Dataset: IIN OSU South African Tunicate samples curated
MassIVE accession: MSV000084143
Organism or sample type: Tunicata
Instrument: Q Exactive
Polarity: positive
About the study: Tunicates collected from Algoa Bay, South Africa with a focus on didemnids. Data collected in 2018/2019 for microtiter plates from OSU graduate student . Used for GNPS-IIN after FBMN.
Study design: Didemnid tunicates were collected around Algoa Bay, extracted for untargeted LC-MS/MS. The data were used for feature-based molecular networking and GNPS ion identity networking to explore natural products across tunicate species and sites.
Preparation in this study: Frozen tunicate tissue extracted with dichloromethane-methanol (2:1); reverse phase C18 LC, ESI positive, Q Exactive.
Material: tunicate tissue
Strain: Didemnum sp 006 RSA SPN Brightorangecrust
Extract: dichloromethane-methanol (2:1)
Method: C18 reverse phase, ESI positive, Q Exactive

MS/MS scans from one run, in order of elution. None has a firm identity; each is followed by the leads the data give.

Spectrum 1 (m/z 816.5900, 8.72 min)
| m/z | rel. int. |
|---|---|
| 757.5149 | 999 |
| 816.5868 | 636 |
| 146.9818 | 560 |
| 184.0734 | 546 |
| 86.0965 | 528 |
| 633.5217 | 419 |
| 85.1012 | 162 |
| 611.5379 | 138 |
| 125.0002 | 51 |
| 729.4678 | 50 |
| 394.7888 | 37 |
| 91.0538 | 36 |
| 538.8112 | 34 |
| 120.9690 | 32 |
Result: Tentative composition C46H84NNaO7P+. Estimated probability 0.67.
Peak formulas, by exact mass: 816.5868 = C46H84NNaO7P+ (precursor); 757.5149 = C43H75NaO7P+ loss of C3H9N; 146.9818 = C2H5NaO4P+; 86.0965 = C5H12N+; 85.1012 = C6H13+

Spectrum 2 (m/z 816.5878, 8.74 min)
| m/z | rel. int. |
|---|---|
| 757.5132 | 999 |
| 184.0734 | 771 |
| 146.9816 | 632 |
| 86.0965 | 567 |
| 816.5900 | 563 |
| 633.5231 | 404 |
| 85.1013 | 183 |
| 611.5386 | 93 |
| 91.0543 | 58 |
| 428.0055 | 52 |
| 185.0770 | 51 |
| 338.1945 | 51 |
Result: C46H84NNaO7P+; most likely C46H84NO7P as [M+Na]+. No structure assigned. Class: Glycerophospholipids. Estimated probability 0.72.
Peak formulas, by exact mass: 816.5900 = C46H84NNaO7P+ (precursor); 757.5132 = C43H75NaO7P+ loss of C3H9N; 146.9816 = C2H5NaO4P+; 91.0543 = C7H7+; 86.0965 = C5H12N+; 85.1013 = C6H13+

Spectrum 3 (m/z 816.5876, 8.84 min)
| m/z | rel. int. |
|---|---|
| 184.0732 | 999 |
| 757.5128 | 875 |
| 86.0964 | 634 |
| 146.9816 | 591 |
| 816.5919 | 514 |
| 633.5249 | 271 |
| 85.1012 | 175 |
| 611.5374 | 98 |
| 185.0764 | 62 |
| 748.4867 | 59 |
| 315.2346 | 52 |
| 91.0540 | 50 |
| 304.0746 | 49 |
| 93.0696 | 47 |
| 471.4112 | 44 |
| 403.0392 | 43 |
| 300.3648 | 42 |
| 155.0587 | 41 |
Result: Tentative composition C46H84NNaO7P+. Class: Glycerophospholipids. Estimated probability 0.73.
Peak formulas, by exact mass: 816.5919 = C46H84NNaO7P+ (precursor); 757.5128 = C43H75NaO7P+ loss of C3H9N; 633.5249 = C43H69O3+; 146.9816 = C2H5NaO4P+; 93.0696 = C7H9+; 91.0540 = C7H7+; 86.0964 = C5H12N+; 85.1012 = C6H13+

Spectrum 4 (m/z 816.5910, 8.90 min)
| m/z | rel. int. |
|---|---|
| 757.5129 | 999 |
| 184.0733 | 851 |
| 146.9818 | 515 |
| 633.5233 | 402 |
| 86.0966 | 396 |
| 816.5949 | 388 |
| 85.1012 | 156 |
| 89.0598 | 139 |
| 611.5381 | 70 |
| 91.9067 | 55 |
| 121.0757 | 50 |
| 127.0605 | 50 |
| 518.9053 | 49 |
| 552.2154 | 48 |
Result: C46H84NNaO7P+; most likely C46H84NO7P as [M+Na]+. No structure assigned. Class: Glycerophospholipids. Estimated probability 0.72.
Peak formulas, by exact mass: 816.5949 = C46H84NNaO7P+ (precursor); 757.5129 = C43H75NaO7P+ loss of C3H9N; 146.9818 = C2H5NaO4P+; 86.0966 = C5H12N+; 85.1012 = C6H13+

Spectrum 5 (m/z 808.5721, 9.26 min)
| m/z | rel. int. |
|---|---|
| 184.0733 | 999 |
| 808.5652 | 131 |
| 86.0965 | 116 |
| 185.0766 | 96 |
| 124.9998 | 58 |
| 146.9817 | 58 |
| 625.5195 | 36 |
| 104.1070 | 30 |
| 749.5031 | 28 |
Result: Tentatively CCCCCCCCCCCCCCCC(=O)OCC(COP(=O)([O-])OCC[N+](C)(C)C)OC(=O)CCCCCCCC1OOC(CCCCCCCC)O1 or a related isomer (C42H82NO11P, [M+H]+). Class: Glycerophospholipids. Estimated probability 0.52.
Peak formulas, by exact mass: 808.5652 = C42H83NO11P+ (precursor); 184.0733 = C5H15NO4P+; 124.9998 = C2H6O4P+; 86.0965 = C5H12N+

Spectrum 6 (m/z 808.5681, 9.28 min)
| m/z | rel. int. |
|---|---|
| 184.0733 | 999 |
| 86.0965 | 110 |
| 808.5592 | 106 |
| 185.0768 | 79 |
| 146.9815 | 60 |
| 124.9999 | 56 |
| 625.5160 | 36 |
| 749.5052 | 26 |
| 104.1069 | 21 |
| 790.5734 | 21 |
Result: Tentatively CCCCCCCCCCCCCCCC(=O)OCC(COP(=O)([O-])OCC[N+](C)(C)C)OC(=O)CCCCCCCC1OOC(CCCCCCCC)O1 or a related isomer (C42H82NO11P, [M+H]+). Estimated probability 0.52.
Peak formulas, by exact mass: 184.0733 = C5H15NO4P+; 124.9999 = C2H6O4P+; 86.0965 = C5H12N+

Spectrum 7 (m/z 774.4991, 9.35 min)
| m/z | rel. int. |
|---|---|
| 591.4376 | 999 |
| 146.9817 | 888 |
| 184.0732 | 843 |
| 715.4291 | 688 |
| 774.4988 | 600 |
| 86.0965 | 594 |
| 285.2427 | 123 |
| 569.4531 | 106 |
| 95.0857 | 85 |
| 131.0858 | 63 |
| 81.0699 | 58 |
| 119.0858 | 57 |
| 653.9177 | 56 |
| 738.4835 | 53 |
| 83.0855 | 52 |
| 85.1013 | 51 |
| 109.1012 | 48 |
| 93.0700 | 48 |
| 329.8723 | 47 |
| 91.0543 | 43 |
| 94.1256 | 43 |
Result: Low-mass fragments fit 131.0858 C10H11+, 119.0858 C9H11+, 95.0857 C7H11+, 86.0965 C5H12N+, 85.1013 C6H13+, 83.0855 C6H11+, 81.0699 C6H9+.

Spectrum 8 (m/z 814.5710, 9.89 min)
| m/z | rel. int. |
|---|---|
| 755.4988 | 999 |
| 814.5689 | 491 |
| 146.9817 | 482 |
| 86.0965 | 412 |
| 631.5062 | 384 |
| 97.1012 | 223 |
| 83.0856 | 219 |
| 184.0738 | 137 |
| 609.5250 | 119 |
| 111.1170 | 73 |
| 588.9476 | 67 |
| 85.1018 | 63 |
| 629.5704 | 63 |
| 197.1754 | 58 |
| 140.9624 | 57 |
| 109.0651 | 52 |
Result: Likely the lipid PC O-38:6 (C46H82NO7P, [M+Na]+). Estimated probability 0.88.
Peak formulas, by exact mass: 814.5689 = C46H82NNaO7P+ (precursor); 755.4988 = C43H73NaO7P+ loss of C3H9N; 609.5250 = C41H69O3+; 146.9817 = C2H5NaO4P+; 111.1170 = C8H15+; 109.0651 = C7H9O+; 97.1012 = C7H13+; 86.0965 = C5H12N+; 85.1018 = C6H13+; 83.0856 = C6H11+

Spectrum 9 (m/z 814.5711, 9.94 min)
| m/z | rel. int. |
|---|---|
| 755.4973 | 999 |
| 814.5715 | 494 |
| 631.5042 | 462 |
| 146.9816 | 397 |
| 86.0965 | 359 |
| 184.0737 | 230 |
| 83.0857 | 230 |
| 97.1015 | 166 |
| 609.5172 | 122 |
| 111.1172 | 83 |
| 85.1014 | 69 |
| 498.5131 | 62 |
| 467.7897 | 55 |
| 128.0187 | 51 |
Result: Likely the lipid PC O-38:6 (C46H82NO7P, [M+Na]+). Estimated probability 0.89.
Peak formulas, by exact mass: 814.5715 = C46H82NNaO7P+ (precursor); 755.4973 = C43H73NaO7P+ loss of C3H9N; 146.9816 = C2H5NaO4P+; 111.1172 = C8H15+; 97.1015 = C7H13+; 86.0965 = C5H12N+; 85.1014 = C6H13+; 83.0857 = C6H11+

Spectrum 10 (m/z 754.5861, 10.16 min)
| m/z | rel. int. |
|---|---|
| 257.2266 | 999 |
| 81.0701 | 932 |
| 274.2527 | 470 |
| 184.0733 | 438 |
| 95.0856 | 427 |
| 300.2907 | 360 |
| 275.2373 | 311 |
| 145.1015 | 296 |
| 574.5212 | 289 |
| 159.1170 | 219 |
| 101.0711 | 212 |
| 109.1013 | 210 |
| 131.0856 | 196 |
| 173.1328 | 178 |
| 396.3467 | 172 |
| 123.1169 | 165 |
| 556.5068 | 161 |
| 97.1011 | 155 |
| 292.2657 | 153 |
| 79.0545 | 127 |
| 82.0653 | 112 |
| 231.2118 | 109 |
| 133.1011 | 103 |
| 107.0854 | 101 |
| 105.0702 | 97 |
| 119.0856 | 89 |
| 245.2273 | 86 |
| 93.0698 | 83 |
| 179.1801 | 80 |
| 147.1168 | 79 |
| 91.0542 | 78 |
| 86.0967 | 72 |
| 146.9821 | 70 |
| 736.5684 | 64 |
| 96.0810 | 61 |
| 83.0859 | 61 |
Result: Losses from the precursor: C6H12O6 to 574.5212. Low-mass fragments fit 173.1328 C13H17+, 159.1170 C12H15+, 147.1168 C11H15+, 145.1015 C11H13+, 133.1011 C10H13+, 131.0856 C10H11+, 123.1169 C9H15+, 119.0856 C9H11+, 109.1013 C8H13+, 107.0854 C8H11+, 105.0702 C8H9+, 101.0711 C4H9N2O+, 97.1011 C7H13+, 96.0810 C6H10N+, 95.0856 C7H11+, 93.0698 C7H9+, 91.0542 C7H7+, 86.0967 C5H12N+, 83.0859 C6H11+, 82.0653 C5H8N+, 81.0701 C6H9+, 79.0545 C6H7+. Formula candidates: C43H80NO9+ (92% of fragment height).

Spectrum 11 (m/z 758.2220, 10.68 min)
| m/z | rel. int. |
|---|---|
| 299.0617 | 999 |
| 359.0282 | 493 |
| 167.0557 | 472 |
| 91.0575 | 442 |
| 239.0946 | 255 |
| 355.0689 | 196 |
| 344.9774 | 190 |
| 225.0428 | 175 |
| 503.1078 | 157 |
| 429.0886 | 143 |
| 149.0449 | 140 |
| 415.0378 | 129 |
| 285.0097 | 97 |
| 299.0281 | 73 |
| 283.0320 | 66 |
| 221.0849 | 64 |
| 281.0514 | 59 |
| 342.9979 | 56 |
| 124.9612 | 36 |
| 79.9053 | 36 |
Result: Likely siloxane background ion. Estimated probability 0.95.

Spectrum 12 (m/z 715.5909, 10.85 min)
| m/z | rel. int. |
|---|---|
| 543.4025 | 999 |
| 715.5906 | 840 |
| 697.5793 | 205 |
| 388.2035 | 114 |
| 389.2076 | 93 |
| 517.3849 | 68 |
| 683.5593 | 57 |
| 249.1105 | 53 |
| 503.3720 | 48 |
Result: Losses from the precursor: H2O to 697.5793. Formula candidates: C45H79O6+ (74% of fragment height). The first would be C45H78O6 as [M+H]+. Under C45H79O6+: fragment formulas: 697.5793 C45H77O5+, 683.5593 C44H75O5+, 543.4025 C34H55O5+, 503.3720 C31H51O5+.

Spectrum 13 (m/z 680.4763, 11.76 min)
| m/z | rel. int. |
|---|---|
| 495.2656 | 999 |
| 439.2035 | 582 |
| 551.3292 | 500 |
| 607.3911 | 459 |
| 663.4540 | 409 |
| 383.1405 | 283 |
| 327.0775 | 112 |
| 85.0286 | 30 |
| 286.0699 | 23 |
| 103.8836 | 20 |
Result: Likely Tris(2,4-di-tert-butylphenyl)phosphate, CC(C)(C)c1ccc(OP(=O)(Oc2ccc(C(C)(C)C)cc2C(C)(C)C)Oc2ccc(C(C)(C)C)cc2C(C)(C)C)c(C(C)(C)C)c1 (C42H63O4P, [M+NH4]+). Class: Organic phosphoric acids and derivatives. Estimated probability 0.84.
Peak formulas, by exact mass: 663.4540 = C42H64O4P+ loss of NH3; 607.3911 = C38H56O4P+ loss of C4H11N; 551.3292 = C34H48O4P+; 495.2656 = C30H40O4P+; 439.2035 = C26H32O4P+; 383.1405 = C22H24O4P+; 327.0775 = C18H16O4P+
Chance of each structure for C42H63O4P [M+NH4]+: Tris(2,4-di-tert-butylphenyl)phosphate, CC(C)(C)c1ccc(OP(=O)(Oc2ccc(C(C)(C)C)cc2C(C)(C)C)Oc2ccc(C(C)(C)C)cc2C(C)(C)C)c(C(C)(C)C)c1 0.84; not listed 0.16

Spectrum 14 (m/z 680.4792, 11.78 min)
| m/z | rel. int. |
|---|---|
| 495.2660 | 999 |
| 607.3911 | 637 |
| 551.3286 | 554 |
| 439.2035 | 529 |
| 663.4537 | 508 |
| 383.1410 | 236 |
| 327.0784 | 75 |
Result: Likely Tris(2,4-di-tert-butylphenyl)phosphate, CC(C)(C)c1ccc(OP(=O)(Oc2ccc(C(C)(C)C)cc2C(C)(C)C)Oc2ccc(C(C)(C)C)cc2C(C)(C)C)c(C(C)(C)C)c1 (C42H63O4P, [M+NH4]+). Class: Organic phosphoric acids and derivatives. Estimated probability 0.84.
Peak formulas, by exact mass: 663.4537 = C42H64O4P+ loss of NH3; 607.3911 = C38H56O4P+ loss of C4H11N; 551.3286 = C34H48O4P+; 495.2660 = C30H40O4P+; 439.2035 = C26H32O4P+; 383.1410 = C22H24O4P+; 327.0784 = C18H16O4P+
Chance of each structure for C42H63O4P [M+NH4]+: Tris(2,4-di-tert-butylphenyl)phosphate, CC(C)(C)c1ccc(OP(=O)(Oc2ccc(C(C)(C)C)cc2C(C)(C)C)Oc2ccc(C(C)(C)C)cc2C(C)(C)C)c(C(C)(C)C)c1 0.84; not listed 0.16

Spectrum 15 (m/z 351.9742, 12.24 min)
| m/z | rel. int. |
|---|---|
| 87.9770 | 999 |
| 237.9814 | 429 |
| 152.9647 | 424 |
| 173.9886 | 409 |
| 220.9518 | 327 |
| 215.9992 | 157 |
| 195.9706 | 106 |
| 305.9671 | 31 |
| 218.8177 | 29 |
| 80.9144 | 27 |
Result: Likely inorganic or metal-containing ion. Estimated probability 0.80.

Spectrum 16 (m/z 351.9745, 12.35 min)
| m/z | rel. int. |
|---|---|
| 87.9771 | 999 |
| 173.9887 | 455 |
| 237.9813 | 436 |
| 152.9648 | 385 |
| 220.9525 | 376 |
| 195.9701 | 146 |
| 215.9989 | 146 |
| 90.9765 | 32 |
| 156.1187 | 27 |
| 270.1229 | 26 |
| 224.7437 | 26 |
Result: Likely inorganic or metal-containing ion. Estimated probability 0.80.
